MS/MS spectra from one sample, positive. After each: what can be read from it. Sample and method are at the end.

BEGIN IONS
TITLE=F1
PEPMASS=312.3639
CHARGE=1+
43.0166 4
43.0532 19 C3H7+
44.0489 8 C2H6N+
45.0562 15
57.0692 38 C4H9+
60.0801 100 C3H10N+
71.0852 6 C5H11+
83.0483 4
115.0518 8
120.0514 3
END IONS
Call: Tentatively trimethyl(octadecyl)azanium, CCCCCCCCCCCCCCCCCC[N+](C)(C)C or a related isomer (C21H46N, [M]+). Confidence 0.63. tR 497 s.
Chance of each structure for C21H46N [M]+: trimethyl(octadecyl)azanium, CCCCCCCCCCCCCCCCCC[N+](C)(C)C (0.63); other (0.37)

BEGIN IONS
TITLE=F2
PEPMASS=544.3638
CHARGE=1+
55.0536 7 C4H7+
81.0697 3 C6H9+
109.1003 8 C8H13+
133.0666 2
134.0452 36 C4H8NO4+
157.1004 1
163.1470 4 C12H19+
173.0944 9
175.1116 9 C12H15O+
179.1760 3
187.1074 5
189.1290 3
209.1314 3 C16H17+
211.1100 4 C15H15O+
219.1390 3 C14H19O2+
255.1770 2
287.2025 6
313.2488 1
377.3174 40 C28H41+
377.3563 1
383.3272 1
393.3161 26 C28H41O+
411.3251 13 C28H43O2+
526.3604 3
526.4398 2
527.3683 1
544.3625 100 precursor
END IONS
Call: Ion formula probably C32H50NO6+. Confidence 0.59. tR 477 s.

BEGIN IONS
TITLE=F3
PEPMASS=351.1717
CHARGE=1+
98.0590 2
140.0697 4
196.0967 74 C10H14NO3+
196.1110 100 C14H14N+
197.1148 2
295.1080 3
351.1703 19 precursor
END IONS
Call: C21H23N2O3+; most likely C21H22N2O3 as [M+H]+. No structure assigned. Confidence 0.72. tR 465 s.

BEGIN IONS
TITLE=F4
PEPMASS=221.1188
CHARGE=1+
41.0375 13 C3H5+
43.0531 24 C3H7+
55.0163 25
55.0535 30 C4H7+
57.0691 54 C4H9+
59.9608 24
77.0384 24 C6H5+
79.0535 42 C6H7+
87.9242 8
91.0530 93 C7H7+
93.0161 21
95.0464 4
102.1209 7
105.0693 100 C8H9+
106.9983 16
109.0161 6
115.0521 18
117.0694 20 C9H9+
121.0632 23
123.0825 7
127.9982 10
128.0615 11 C10H8+•
131.0490 19 C9H7O+ loss of C4H10O2
132.0280 10
133.1015 34 C10H13+ loss of C3H4O3
137.0587 20 C8H9O2+ loss of C5H8O
138.0549 46
138.1006 2
145.0628 35
146.0729 60 C10H10O+•
154.9212 9
161.0192 6
END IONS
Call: C13H17O3+; most likely C13H16O3 as [M+H]+. No structure assigned. Confidence 0.82. tR 464 s.
Chance of each structure for C13H16O3 [M+H]+: CC(=O)OC1CCCC2=CC(=O)C=CC21C (0.15); C#CC1=C(C)C(=O)C(OC(C)=O)CC1(C)C (0.04); other (0.81)

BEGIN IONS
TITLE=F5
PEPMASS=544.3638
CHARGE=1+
57.0693 49 C4H9+
69.0690 92 C5H9+
81.0698 36 C6H9+
83.0889 7
88.0381 30 C3H6NO2+
95.0835 11
109.0637 24 C7H9O+
116.0323 9
133.1003 43 C10H13+
134.0453 100 C4H8NO4+
145.1001 23 C11H13+
155.0827 11
157.0998 16 C12H13+
159.1170 49 C12H15+
161.1314 6 C12H17+
163.1470 25 C12H19+
171.0817 10
171.1177 25
173.1350 18
175.1118 49 C12H15O+
187.1128 22
189.0704 13 C15H9+
191.1056 36 C12H15O2+
197.1333 49 C15H17+
201.1232 12
215.1412 11 C15H19O+
223.1481 31 C17H19+
241.1589 8 C17H21O+
243.1742 14 C17H23O+
249.1622 22 C19H21+
269.1892 39 C19H25O+
283.3473 7
375.3047 13 C28H39+
377.3233 21
411.3263 28 C28H43O2+
487.3777 7
END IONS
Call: C32H50NO6+; most likely C32H49NO6 as [M+H]+. No structure assigned. A better scan would help confirm this. Confidence 0.83. tR 477 s.

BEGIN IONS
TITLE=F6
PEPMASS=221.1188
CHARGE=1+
43.0530 12 C3H7+
55.0172 21 C3H3O+
57.0690 26 C4H9+
58.9673 12
71.0502 20
106.9970 29
109.0272 21 C6H5O2+
119.0484 19 C8H7O+
119.0864 11
123.0426 30
123.0887 2
128.0507 21
129.0693 11 C10H9+ loss of C3H8O3
133.0990 15
136.8687 13
137.0589 29 C8H9O2+ loss of C5H8O
156.0677 17
161.0961 82 C11H13O+ loss of C2H4O2
161.1214 4
165.0239 18
165.0546 67 C9H9O3+ loss of C4H8
167.0726 14
167.0842 4
169.0889 6
177.2013 5
179.1064 100 C11H15O2+ loss of C2H2O
193.1214 21 C12H17O2+ loss of CO
196.1106 9
221.1180 42 precursor
END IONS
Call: C13H17O3+; most likely C13H16O3 as [M+H]+. No structure assigned. Confidence 0.85. tR 464 s.

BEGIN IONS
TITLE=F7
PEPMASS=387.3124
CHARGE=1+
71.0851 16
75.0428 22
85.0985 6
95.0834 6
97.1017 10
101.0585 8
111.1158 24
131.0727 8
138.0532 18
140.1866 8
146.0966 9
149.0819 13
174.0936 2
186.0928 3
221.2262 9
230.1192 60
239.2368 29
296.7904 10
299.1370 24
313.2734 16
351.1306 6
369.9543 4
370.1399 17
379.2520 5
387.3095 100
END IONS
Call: Composition C22H43O5+; not identified further. A better scan would help confirm this. tR 500 s.

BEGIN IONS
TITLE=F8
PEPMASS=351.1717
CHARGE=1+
70.0649 5 C4H8N+
98.0589 7 C5H8NO+
140.0695 3
167.0732 3
178.0861 6 C10H12NO2+
196.0970 76 C10H14NO3+
196.1116 100 C14H14N+
197.1193 4
267.1396 2
295.1093 3
333.1577 2
351.1699 19 precursor
END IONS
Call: C21H23N2O3+; most likely C21H22N2O3 as [M+H]+. No structure assigned. Confidence 0.72. tR 467 s.

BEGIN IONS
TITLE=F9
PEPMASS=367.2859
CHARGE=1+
41.0382 26 C3H5+
55.0534 28 C4H7+
57.0325 10 C3H5O+
67.0534 100 C5H7+
69.0332 19 C4H5O+
69.0688 32 C5H9+
77.0380 24 C6H5+
81.0698 45 C6H9+
87.0425 12
91.0537 24 C7H7+
93.0691 13 C7H9+
95.0848 71 C7H11+
97.0993 10
105.0687 18 C8H9+
108.0434 8
119.0852 10 C9H11+
121.1009 14 C9H13+
140.0696 15
142.0477 16
147.1156 8 C11H15+
148.0743 14
158.0957 10
160.0758 65
165.0741 11
182.0557 9
184.0771 16
200.1044 9
226.1218 57
238.1238 13
250.0848 13
265.1381 9
276.1333 11
279.0767 9
280.1515 14
307.1426 12
321.1591 9
END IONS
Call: C22H39O4+; most likely C22H38O4 as [M+H]+. No structure assigned. Confidence 0.83. tR 489 s.

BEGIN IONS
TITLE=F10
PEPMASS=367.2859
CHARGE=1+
41.0383 5 C3H5+
43.0169 17 C2H3O+
43.0535 6 C3H7+
55.0538 14 C4H7+
57.0690 14 C4H9+
67.0535 86 C5H7+
69.0318 18
69.0691 34 C5H9+
71.0844 9 C5H11+
79.0537 20 C6H7+
81.0696 100 C6H9+
83.0840 11
87.0448 9 C4H7O2+
93.0697 19 C7H9+
95.0849 79 C7H11+
97.0994 7
99.0801 5 C6H11O+
105.0688 7 C8H9+
107.0845 19 C8H11+
109.1003 54 C8H13+
111.1155 7 C8H15+
121.1011 26 C9H13+
123.1166 15 C9H15+
133.1014 18 C10H13+
137.1316 9 C10H17+
147.1165 16 C11H15+
161.1317 25 C12H17+
163.1467 18 C12H19+
165.1619 6
175.1480 18 C13H19+
182.0796 15
191.1777 7 C14H23+
245.2241 13 C18H29+
263.2369 21 C18H31O+
321.1588 7
349.1538 28
END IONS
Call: C22H39O4+; most likely C22H38O4 as [M+H]+. No structure assigned. Class: Fatty Acyls. Confidence 0.78. tR 486 s.

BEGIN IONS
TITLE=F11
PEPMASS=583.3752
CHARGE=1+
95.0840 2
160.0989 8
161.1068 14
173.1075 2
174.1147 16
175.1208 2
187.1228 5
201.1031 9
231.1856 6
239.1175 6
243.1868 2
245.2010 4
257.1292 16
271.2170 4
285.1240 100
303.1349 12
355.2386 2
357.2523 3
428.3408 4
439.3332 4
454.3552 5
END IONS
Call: Small ions: 161.1068 C10H13N2+. Candidate ion formulas, none certain: C27H56N2O9P+ 0.23; C34H51N2O6+ 0.11. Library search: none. tR 482 s.

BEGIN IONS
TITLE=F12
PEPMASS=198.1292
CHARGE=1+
69.0689 7 C5H9+
69.0773 3
130.0634 14
143.0754 3
154.0643 13 C11H8N+ loss of C3H8
155.0687 12
156.0816 15 C11H10N+ loss of C3H6
157.1033 2
183.1028 14 C13H13N+•
196.1155 2
198.1281 100 precursor
END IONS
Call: C14H16N+; most likely C14H15N as [M+H]+. No structure assigned. Confidence 0.87. tR 479 s.
Chance of each structure for C14H15N [M+H]+: 1-(3-methylbut-3-enyl)isoquinoline, C=C(C)CCc1nccc2ccccc12 (0.10); CCCc1c(C)n2ccc3cccc1c32 (0.06); 3-methyl-3-(2-methylbut-3-yn-2-yl)indole, C#CC(C)(C)C1(C)C=Nc2ccccc21 (0.05); other (0.79)

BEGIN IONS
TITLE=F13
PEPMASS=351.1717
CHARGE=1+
113.0595 1
196.0969 34 C10H14NO3+
196.1114 36 C14H14N+
198.1281 1
288.1334 1
292.0988 2
348.7191 1
351.1698 100 precursor
END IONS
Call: C21H23N2O3+; most likely C21H22N2O3 as [M+H]+. No structure assigned. Confidence 0.72. tR 467 s.

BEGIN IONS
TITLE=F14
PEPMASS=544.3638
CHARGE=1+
41.0383 14 C3H5+
43.0530 39 C3H7+
55.0531 16 C4H7+
57.0690 18 C4H9+
60.0440 34 C2H6NO+
67.0537 15 C5H7+
69.0690 100 C5H9+
72.0799 15 C4H10N+
74.0229 12 C2H4NO2+
81.0697 32 C6H9+
83.0862 50 C6H11+
83.0982 11
88.0408 35
93.0690 52 C7H9+
95.0841 37
107.0864 33 C8H11+
109.0991 7
116.0328 76
119.0840 11
120.0807 25 C8H10N+
121.1035 19
134.0449 39 C4H8NO4+
145.0997 31 C11H13+
153.0709 26
155.0868 24
157.0992 35
159.1163 13 C12H15+
173.0966 57 C12H13O+
173.1622 13
175.1107 31 C12H15O+
187.1115 21 C13H15O+
219.0521 19 C11H9NO4+•
269.1885 17 C19H25O+
386.1753 13
408.2847 51 C24H40O5+•
484.1255 10
END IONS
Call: C32H50NO6+; most likely C32H49NO6 as [M+H]+. No structure assigned. Confidence 0.90. tR 477 s.

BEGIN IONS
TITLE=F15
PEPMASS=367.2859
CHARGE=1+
57.0689 16 C4H9+
67.0534 28 C5H7+
69.0318 8
71.0477 9
71.0852 14 C5H11+
81.0697 100 C6H9+
83.0853 19 C6H11+
87.0430 22 C4H7O2+
91.0538 11 C7H7+
95.0850 90 C7H11+
99.0810 10 C6H11O+
107.0863 45 C8H11+
109.1005 42 C8H13+
119.0839 15
123.1170 34 C9H15+
133.1012 9 C10H13+
137.1319 17 C10H17+
146.0591 10
147.1164 21 C11H15+
149.1323 19 C11H17+
151.1489 19
161.1273 9
164.0706 11
175.1466 20 C13H19+
182.0801 47
183.1720 12
200.1426 10
207.0884 10
222.0904 14
226.1215 28
228.1373 8
263.2358 22 C18H31O+
267.1169 9
307.1443 17
349.1530 36
350.1580 15
END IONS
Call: Ion formula probably C22H39O4+. Confidence 0.55. tR 488 s.

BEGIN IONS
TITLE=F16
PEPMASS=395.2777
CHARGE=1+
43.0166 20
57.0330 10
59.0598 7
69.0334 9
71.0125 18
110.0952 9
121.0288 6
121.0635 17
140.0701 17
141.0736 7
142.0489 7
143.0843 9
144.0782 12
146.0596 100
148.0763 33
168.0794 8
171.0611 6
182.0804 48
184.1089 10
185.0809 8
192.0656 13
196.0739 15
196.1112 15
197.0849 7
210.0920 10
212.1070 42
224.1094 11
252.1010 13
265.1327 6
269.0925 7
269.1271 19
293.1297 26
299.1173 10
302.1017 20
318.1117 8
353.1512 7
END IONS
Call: Small ions: 142.0489 C6H8NO3+, 71.0125 C3H3O2+, 59.0598 C2H7N2+, 57.0330 C3H5O+, 43.0166 C2H3O+. Candidate ion formulas, none certain: C18H39N2O7+ 0.29. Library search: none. tR 473 s.

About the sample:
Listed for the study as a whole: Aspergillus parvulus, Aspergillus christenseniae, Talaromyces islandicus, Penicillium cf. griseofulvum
Acquired on: 6545 Q-TOF LC/MS
Study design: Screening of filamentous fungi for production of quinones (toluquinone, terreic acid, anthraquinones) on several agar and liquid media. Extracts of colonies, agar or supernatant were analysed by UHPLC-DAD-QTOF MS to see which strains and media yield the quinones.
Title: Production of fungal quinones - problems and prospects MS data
